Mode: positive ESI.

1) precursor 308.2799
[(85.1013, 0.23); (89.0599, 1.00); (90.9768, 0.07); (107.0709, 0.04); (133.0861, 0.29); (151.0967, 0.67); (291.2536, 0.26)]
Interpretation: [M+NH4]+ of C16H34O4; a weak lead is 2-[2-(2-decoxyethoxy)ethoxy]ethanol, CCCCCCCCCCOCCOCCOCCO or something close to it. Class: Organooxygen compounds. Confidence 0.56. tR 627 s.
Assigned peaks: 85.1013 C6H13+ | 107.0709 C4H11O3+ | 151.0967 C6H15O4+ (loss of C10H23N) | 291.2536 C16H35O4+ (loss of NH3)
Candidates for C16H34O4 [M+NH4]+, with the chance of each: 2-[2-(2-decoxyethoxy)ethoxy]ethanol, CCCCCCCCCCOCCOCCOCCO 56% | 2-[2-[2-(8-methylnonoxy)ethoxy]ethoxy]ethanol, CC(C)CCCCCCCOCCOCCOCCO 11% | not listed 33%

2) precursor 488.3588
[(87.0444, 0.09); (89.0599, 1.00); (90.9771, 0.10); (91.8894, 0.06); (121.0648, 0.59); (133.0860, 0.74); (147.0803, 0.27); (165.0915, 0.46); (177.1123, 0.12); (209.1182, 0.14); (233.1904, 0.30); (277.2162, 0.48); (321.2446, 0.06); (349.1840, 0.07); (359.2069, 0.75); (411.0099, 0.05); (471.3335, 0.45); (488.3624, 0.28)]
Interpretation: Likely CC(C)(C)CC(C)(C)c1ccc(OCCOCCOCCOCCOCCOCCO)cc1 (C26H46O7, [M+NH4]+). Class: Benzene and substituted derivatives. Confidence 0.77. tR 630 s.
Assigned peaks: 87.0444 C4H7O2+ | 121.0648 C8H9O+ | 147.0803 C10H11O+ | 165.0915 C10H13O2+ | 209.1182 C12H17O3+ | 233.1904 C16H25O+ (piece *CCOc1ccc(C(C)(C)CC(C)(C)C)cc1) | 359.2069 C18H31O7+ (piece *c1ccc(OCCOCCOCCOCCOCCOCCO)cc1) | 471.3335 C26H47O7+ (loss of NH3) | 488.3624 C26H50NO7+ precursor
Candidates for C26H46O7 [M+NH4]+, with the chance of each: CC(C)(C)CC(C)(C)c1ccc(OCCOCCOCCOCCOCCOCCO)cc1 77% | not listed 23%

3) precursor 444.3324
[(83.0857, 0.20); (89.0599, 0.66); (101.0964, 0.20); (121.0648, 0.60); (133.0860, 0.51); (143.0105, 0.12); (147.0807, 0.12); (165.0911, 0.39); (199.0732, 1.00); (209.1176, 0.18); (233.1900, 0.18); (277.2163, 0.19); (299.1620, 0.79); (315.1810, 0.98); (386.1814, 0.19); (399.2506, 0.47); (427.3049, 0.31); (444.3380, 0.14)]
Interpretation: Ion formula C24H46NO6+; adduct and structure open. Class: Benzene and substituted derivatives. Confidence 1.00. tR 631 s.
Assigned peaks: 83.0857 C6H11+ | 101.0964 C6H13O+ | 121.0648 C8H9O+ | 147.0807 C10H11O+ | 165.0911 C10H13O2+ | 209.1176 C12H17O3+ | 233.1900 C16H25O+ | 315.1810 C16H27O6+ (loss of C8H19N) | 427.3049 C24H43O6+ (loss of NH3)

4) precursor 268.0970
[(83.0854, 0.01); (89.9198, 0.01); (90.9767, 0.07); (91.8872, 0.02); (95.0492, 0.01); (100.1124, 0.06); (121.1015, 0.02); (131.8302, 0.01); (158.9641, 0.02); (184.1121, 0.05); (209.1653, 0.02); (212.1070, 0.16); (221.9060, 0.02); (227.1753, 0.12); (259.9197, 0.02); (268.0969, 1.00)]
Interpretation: Tentative composition C16H14NO3+. tR 634 s.

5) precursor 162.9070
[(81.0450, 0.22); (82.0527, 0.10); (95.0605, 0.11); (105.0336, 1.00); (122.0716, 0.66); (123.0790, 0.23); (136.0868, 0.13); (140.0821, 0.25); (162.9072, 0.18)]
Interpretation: No formula scored well. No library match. tR 634 s.

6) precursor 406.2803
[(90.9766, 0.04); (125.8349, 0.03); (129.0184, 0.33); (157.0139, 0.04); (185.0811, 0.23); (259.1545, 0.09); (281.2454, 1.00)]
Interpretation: Tentative composition C20H40NO7+. This scan alone may not settle the call. tR 637 s.

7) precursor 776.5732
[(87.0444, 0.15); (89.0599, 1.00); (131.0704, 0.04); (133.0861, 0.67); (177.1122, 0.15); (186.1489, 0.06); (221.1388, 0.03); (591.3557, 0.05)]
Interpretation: Tentative composition C38H82NO14+. Class: Organooxygen compounds. Confidence 0.50. tR 648 s.
Assigned peaks: 87.0444 C4H7O2+ | 89.0599 C4H9O2+ | 131.0704 C6H11O3+ | 133.0861 C6H13O3+ | 177.1122 C8H17O4+ | 186.1489 C10H20NO2+
Candidates for C38H78O14 [M+NH4]+, with the chance of each: CCCCCCCCCCCCOCCOCCOCCOCCOCCOCCOCCOCCOCCOCCOCCOCCOCCO 42% | not listed 58%

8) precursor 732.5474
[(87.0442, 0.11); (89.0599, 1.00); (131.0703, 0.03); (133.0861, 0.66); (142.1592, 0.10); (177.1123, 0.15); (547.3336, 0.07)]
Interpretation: [M+NH4]+ of C36H74O13; a weak lead is CCCCCCCCCCCCOCCOCCOCCOCCOCCOCCOCCOCCOCCOCCOCCOCCO or something close to it. Class: Organooxygen compounds. Confidence 0.52. tR 649 s.
Assigned peaks: 87.0442 C4H7O2+ | 89.0599 C4H9O2+ | 133.0861 C6H13O3+ | 177.1123 C8H17O4+ | 547.3336 C24H51O13+ (loss of C12H27N)
Candidates for C36H74O13 [M+NH4]+, with the chance of each: CCCCCCCCCCCCOCCOCCOCCOCCOCCOCCOCCOCCOCCOCCOCCOCCO 52% | not listed 48%

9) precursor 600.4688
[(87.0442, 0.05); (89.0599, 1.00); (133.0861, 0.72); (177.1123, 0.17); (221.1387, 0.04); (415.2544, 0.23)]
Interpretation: Likely Polidocanol, CCCCCCCCCCCCOCCOCCOCCOCCOCCOCCOCCOCCOCCO or a close isomer (C30H62O10, [M+NH4]+). Class: Organooxygen compounds. Confidence 0.86. tR 651 s.
Assigned peaks: 87.0442 C4H7O2+ | 89.0599 C4H9O2+ | 133.0861 C6H13O3+ | 177.1123 C8H17O4+ | 415.2544 C18H39O10+ (loss of C12H27N)
Candidates for C30H62O10 [M+NH4]+, with the chance of each: Polidocanol, CCCCCCCCCCCCOCCOCCOCCOCCOCCOCCOCCOCCOCCO 86% | not listed 14%

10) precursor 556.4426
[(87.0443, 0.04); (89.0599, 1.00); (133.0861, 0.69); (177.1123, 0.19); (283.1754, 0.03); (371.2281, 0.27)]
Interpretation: Likely Octaethylene glycol monododecyl ether, CCCCCCCCCCCCOCCOCCOCCOCCOCCOCCOCCOCCO or a close isomer (C28H58O9, [M+NH4]+). Class: Organooxygen compounds. Confidence 0.75. tR 652 s.
Assigned peaks: 87.0443 C4H7O2+ | 89.0599 C4H9O2+ | 133.0861 C6H13O3+ | 177.1123 C8H17O4+ | 371.2281 C16H35O9+ (loss of C12H27N)
Candidates for C28H58O9 [M+NH4]+, with the chance of each: Octaethylene glycol monododecyl ether, CCCCCCCCCCCCOCCOCCOCCOCCOCCOCCOCCOCCO 75% | not listed 25%

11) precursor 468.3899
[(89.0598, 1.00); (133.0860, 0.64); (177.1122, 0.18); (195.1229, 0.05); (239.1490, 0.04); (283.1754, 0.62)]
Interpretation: C24H54NO7+; most likely C24H50O7 as [M+NH4]+. No structure assigned. Class: Organooxygen compounds. Confidence 0.84. tR 654 s.
Assigned peaks: 195.1229 C8H19O5+ | 239.1490 C10H23O6+ | 283.1754 C12H27O7+ (loss of C12H27N)
Candidates for C24H50O7 [M+NH4]+, with the chance of each: Hexaethylene glycol monododecyl ether, CCCCCCCCCCCCOCCOCCOCCOCCOCCOCCO 38% | CCCCCCCCCCC(C)OCCOCCOCCOCCOCCOCCO (in silico) 5% | not listed 57%

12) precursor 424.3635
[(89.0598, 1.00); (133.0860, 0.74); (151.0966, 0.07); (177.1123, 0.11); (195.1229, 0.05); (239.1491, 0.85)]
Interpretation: Likely Laureth-5, CCCCCCCCCCCCOCCOCCOCCOCCOCCO or a close isomer (C22H46O6, [M+NH4]+). Class: Organooxygen compounds. Confidence 0.78. tR 654 s.
Assigned peaks: 151.0966 C6H15O4+ | 195.1229 C8H19O5+ | 239.1491 C10H23O6+ (loss of C12H27N)
Candidates for C22H46O6 [M+NH4]+, with the chance of each: Laureth-5, CCCCCCCCCCCCOCCOCCOCCOCCOCCO 49% | CCCCCCCCCCC(C)OCCOCCOCCOCCOCCO 17% | CCCCCCCCCC(CC)OCCOCCOCCOCCOCCO 9% | CCCCCCCC(CCCC)OCCOCCOCCOCCOCCO 4% | not listed 21%

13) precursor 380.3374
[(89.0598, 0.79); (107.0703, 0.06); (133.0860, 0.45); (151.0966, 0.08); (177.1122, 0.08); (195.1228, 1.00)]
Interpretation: [M+NH4]+ of C20H42O5; a weak lead is 3,6,9,12-Tetraoxatetracosan-1-ol, CCCCCCCCCCCCOCCOCCOCCOCCO or something close to it. Class: Organooxygen compounds. Confidence 0.69. tR 654 s.
Assigned peaks: 107.0703 C4H11O3+ | 151.0966 C6H15O4+ | 195.1228 C8H19O5+ (loss of C12H27N)
Candidates for C20H42O5 [M+NH4]+, with the chance of each: 3,6,9,12-Tetraoxatetracosan-1-ol, CCCCCCCCCCCCOCCOCCOCCOCCO 69% | 2-[2-[2-(2-dodecan-2-yloxyethoxy)ethoxy]ethoxy]ethanol, CCCCCCCCCCC(C)OCCOCCOCCOCCO 9% | 2-[2-[2-(2-dodecan-3-yloxyethoxy)ethoxy]ethoxy]ethanol, CCCCCCCCCC(CC)OCCOCCOCCOCCO 6% | not listed 16%

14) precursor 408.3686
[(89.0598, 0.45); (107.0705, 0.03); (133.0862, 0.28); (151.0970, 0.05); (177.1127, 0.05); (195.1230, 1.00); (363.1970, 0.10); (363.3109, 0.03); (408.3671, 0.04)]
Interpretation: C22H50NO5+; most likely C22H46O5 as [M+NH4]+. No structure assigned. Class: Organooxygen compounds. Confidence 0.84. tR 655 s.
Assigned peaks: 151.0970 C6H15O4+ | 195.1230 C8H19O5+ | 408.3671 C22H50NO5+ precursor
Candidates for C22H46O5 [M+NH4]+, with the chance of each: 2-[2-[2-(2-tetradecoxyethoxy)ethoxy]ethoxy]ethanol, CCCCCCCCCCCCCCOCCOCCOCCOCCO 30% | CCCCCCCCCCCCC(C)OCCOCCOCCOCCO (in silico) 3% | not listed 67%

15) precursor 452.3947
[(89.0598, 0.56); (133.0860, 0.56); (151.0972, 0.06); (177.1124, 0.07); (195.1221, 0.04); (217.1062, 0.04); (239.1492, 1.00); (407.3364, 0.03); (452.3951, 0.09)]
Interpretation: Likely CCCCCCCCCCCCCCOCCOCCOCCOCCOCCO or a close isomer (C24H50O6, [M+NH4]+). Class: Organooxygen compounds. Confidence 0.74. tR 655 s.
Assigned peaks: 151.0972 C6H15O4+ | 239.1492 C10H23O6+ | 452.3951 C24H54NO6+ precursor
Candidates for C24H50O6 [M+NH4]+, with the chance of each: CCCCCCCCCCCCCCOCCOCCOCCOCCOCCO 74% | not listed 26%

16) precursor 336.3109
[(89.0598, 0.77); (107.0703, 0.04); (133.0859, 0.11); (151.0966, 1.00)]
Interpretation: Likely Triethylene Glycol Monododecyl Ether, CCCCCCCCCCCCOCCOCCOCCO or a close isomer (C18H38O4, [M+NH4]+). Class: Organooxygen compounds. Confidence 0.77. tR 656 s.
Assigned peaks: 107.0703 C4H11O3+ | 151.0966 C6H15O4+ (loss of C12H27N)
Candidates for C18H38O4 [M+NH4]+, with the chance of each: Triethylene Glycol Monododecyl Ether, CCCCCCCCCCCCOCCOCCOCCO 77% | 2-[2-(2-dodecan-2-yloxyethoxy)ethoxy]ethanol, CCCCCCCCCCC(C)OCCOCCOCCO 5% | 2-[2-(2-dodecan-3-yloxyethoxy)ethoxy]ethanol, CCCCCCCCCC(CC)OCCOCCOCCO 4% | not listed 14%

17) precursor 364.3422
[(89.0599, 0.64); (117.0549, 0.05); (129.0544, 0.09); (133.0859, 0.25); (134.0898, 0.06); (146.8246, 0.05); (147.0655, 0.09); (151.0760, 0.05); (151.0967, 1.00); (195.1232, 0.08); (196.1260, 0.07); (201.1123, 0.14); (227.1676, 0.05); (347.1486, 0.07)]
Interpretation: C20H46NO4+; most likely C20H42O4 as [M+NH4]+. No structure assigned. Class: Organooxygen compounds. Confidence 0.80. tR 656 s.
Assigned peaks: 117.0549 C5H9O3+ | 151.0967 C6H15O4+
Candidates for C20H42O4 [M+NH4]+, with the chance of each: 2-[2-(2-tetradecoxyethoxy)ethoxy]ethanol, CCCCCCCCCCCCCCOCCOCCOCCO 46% | 2-[2-(2-tetradecan-2-yloxyethoxy)ethoxy]ethanol, CCCCCCCCCCCCC(C)OCCOCCOCCO 11% | not listed 43%

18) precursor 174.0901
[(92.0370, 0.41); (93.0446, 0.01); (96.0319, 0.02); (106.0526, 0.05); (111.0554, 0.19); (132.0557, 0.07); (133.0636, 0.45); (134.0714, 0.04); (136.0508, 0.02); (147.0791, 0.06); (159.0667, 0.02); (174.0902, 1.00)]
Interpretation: Mass differences fit HCN to 147.0791. Fragments with one fitting formula: 134.0714 C7H8N3+, 132.0557 C7H6N3+. No formula scored well. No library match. tR 659 s.

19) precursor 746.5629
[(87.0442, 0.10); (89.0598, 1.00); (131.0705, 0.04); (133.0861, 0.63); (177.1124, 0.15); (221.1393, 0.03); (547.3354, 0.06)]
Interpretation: Tentative composition C37H80NO13+. Class: Organooxygen compounds. Confidence 0.66. tR 662 s.
Assigned peaks: 87.0442 C4H7O2+ | 89.0598 C4H9O2+ | 131.0705 C6H11O3+ | 133.0861 C6H13O3+ | 177.1124 C8H17O4+ | 547.3354 C24H51O13+ (loss of C13H29N)
Candidates for C37H76O13 [M+NH4]+, with the chance of each: CCCCCCCCCCCCCOCCOCCOCCOCCOCCOCCOCCOCCOCCOCCOCCOCCO 16% | CCCCCCCCCCCC(C)OCCOCCOCCOCCOCCOCCOCCOCCOCCOCCOCCOCCO (in silico) 6% | not listed 78%

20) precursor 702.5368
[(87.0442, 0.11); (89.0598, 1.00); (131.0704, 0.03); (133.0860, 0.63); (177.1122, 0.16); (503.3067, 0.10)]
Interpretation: Tentative composition C35H76NO12+. Confidence 0.58. tR 662 s.
Assigned peaks: 87.0442 C4H7O2+ | 89.0598 C4H9O2+ | 133.0860 C6H13O3+ | 177.1122 C8H17O4+ | 503.3067 C22H47O12+ (loss of C13H29N)
Candidates for C35H72O12 [M+NH4]+, with the chance of each: CCCCCCCCCCCCCOCCOCCOCCOCCOCCOCCOCCOCCOCCOCCOCCO 41% | not listed 59%

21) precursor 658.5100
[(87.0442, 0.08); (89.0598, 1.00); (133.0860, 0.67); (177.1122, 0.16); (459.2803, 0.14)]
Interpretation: C33H72NO11+; most likely C33H68O11 as [M+NH4]+. No structure assigned. Class: Organooxygen compounds. Confidence 0.78. tR 663 s.
Assigned peaks: 87.0442 C4H7O2+ | 89.0598 C4H9O2+ | 133.0860 C6H13O3+ | 177.1122 C8H17O4+ | 459.2803 C20H43O11+ (loss of C13H29N)
Candidates for C33H68O11 [M+NH4]+, with the chance of each: C13-Alcohol-10-ethoxylate, CCCCCCCCCCCCCOCCOCCOCCOCCOCCOCCOCCOCCOCCOCCO 23% | CCCCCCCCCCCC(C)OCCOCCOCCOCCOCCOCCOCCOCCOCCOCCO 20% | CC(C)CCCCCCCCCCOCCOCCOCCOCCOCCOCCOCCOCCOCCOCCO 5% | not listed 52%

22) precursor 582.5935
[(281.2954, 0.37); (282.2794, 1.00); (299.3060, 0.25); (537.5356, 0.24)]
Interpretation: C36H76N3O2+; most likely C36H72N2O2 as [M+NH4]+. No structure assigned. Confidence 0.76. tR 666 s.
Assigned peaks: 281.2954 C18H37N2+ | 282.2794 C18H36NO+ | 299.3060 C18H39N2O+ | 537.5356 C34H69N2O2+ (loss of C2H7N)
Candidates for C36H72N2O2 [M+NH4]+, with the chance of each: N-[2-(hexadecanoylamino)ethyl]octadecanamide, CCCCCCCCCCCCCCCCCC(=O)NCCNC(=O)CCCCCCCCCCCCCCC 62% | not listed 38%

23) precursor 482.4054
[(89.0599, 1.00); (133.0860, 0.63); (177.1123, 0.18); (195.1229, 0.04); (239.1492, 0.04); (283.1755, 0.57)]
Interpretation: C25H56NO7+; most likely C25H52O7 as [M+NH4]+. No structure assigned. Class: Organooxygen compounds. Confidence 0.89. tR 667 s.
Assigned peaks: 195.1229 C8H19O5+ | 283.1755 C12H27O7+ (loss of C13H29N)
Candidates for C25H52O7 [M+NH4]+, with the chance of each: CCCCCCCCCCCCCOCCOCCOCCOCCOCCOCCO 27% | CCCCCCCCCCCC(C)OCCOCCOCCOCCOCCOCCO (in silico) 8% | not listed 65%

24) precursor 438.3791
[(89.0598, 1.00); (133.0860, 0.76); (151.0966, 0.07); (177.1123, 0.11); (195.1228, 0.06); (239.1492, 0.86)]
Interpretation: C23H52NO6+; most likely C23H48O6 as [M+NH4]+. No structure assigned. Class: Organooxygen compounds. Confidence 0.89. tR 667 s.
Assigned peaks: 151.0966 C6H15O4+ | 195.1228 C8H19O5+ | 239.1492 C10H23O6+ (loss of C13H29N)
Candidates for C23H48O6 [M+NH4]+, with the chance of each: 2-[2-[2-[2-(2-tridecoxyethoxy)ethoxy]ethoxy]ethoxy]ethanol, CCCCCCCCCCCCCOCCOCCOCCOCCOCCO 20% | CCCCCCCCCCCC(C)OCCOCCOCCOCCOCCO (in silico) 11% | not listed 69%

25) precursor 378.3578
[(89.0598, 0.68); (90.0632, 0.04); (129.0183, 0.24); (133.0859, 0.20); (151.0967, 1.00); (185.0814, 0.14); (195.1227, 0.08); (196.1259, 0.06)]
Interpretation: Tentative composition C21H48NO4+. Confidence 0.62. tR 668 s.
Assigned peaks: 151.0967 C6H15O4+
Candidates for C21H44O4 [M+NH4]+, with the chance of each: 2-[2-(2-pentadecoxyethoxy)ethoxy]ethanol, CCCCCCCCCCCCCCCOCCOCCOCCO 47% | not listed 53%

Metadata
Acquired on: Q Exactive
Study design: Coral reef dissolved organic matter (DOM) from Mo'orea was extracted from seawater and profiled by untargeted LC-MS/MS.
Sample metadata: method: Q Exactive LC-MS/MS, PPL extract; run type: pooled QC
Dataset: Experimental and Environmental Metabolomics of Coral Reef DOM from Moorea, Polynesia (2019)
